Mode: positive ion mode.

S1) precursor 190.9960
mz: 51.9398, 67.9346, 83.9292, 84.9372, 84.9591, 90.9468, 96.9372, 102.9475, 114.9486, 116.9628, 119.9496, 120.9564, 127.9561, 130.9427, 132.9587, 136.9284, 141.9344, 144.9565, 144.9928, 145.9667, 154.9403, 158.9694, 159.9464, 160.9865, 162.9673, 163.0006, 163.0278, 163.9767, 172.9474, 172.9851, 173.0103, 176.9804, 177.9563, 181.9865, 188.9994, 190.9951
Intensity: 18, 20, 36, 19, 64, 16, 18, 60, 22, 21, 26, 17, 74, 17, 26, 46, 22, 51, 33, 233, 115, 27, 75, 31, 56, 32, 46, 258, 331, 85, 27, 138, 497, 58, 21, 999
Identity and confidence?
Reads as inorganic or metal-containing ion. (p = 0.80). Eluted at 2.1 min.

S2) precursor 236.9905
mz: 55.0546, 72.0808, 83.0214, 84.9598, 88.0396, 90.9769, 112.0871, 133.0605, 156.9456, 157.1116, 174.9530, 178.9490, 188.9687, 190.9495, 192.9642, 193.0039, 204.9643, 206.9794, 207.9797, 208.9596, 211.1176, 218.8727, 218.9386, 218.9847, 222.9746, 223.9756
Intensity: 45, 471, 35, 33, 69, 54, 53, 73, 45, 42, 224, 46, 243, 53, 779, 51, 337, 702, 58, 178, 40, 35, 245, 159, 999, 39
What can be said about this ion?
Reads as inorganic or metal-containing ion. (p = 0.80). Eluted at 2.1 min.

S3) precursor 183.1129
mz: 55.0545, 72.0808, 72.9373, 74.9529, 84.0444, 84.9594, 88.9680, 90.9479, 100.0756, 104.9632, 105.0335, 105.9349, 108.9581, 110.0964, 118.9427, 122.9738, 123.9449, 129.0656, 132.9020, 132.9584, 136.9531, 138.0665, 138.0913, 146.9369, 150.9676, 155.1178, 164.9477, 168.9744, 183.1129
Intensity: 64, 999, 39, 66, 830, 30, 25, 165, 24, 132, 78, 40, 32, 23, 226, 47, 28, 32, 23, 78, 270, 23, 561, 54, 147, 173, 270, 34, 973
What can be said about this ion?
Best ion formula, uncertain: C9H15N2O2+. (p = 0.59). Eluted at 2.1 min.
Annotated peaks: 55.0545 C4H7+ (C5H8N2O2 lost); 72.0808 C4H10N+ (C5H5NO2 lost); 84.0444 C4H6NO+ (C5H9NO lost); 105.0335 C7H5O+ (C2H10N2O lost); 138.0913 C8H12NO+ (CH3NO lost); 155.1178 C8H15N2O+ (CO lost); 183.1129 C9H15N2O2+ precursor

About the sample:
Source: Mus musculus
MS platform: Q Exactive HF
Study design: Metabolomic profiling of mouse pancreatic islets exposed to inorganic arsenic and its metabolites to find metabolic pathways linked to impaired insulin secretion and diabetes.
Material: pancreatic islets
Dataset: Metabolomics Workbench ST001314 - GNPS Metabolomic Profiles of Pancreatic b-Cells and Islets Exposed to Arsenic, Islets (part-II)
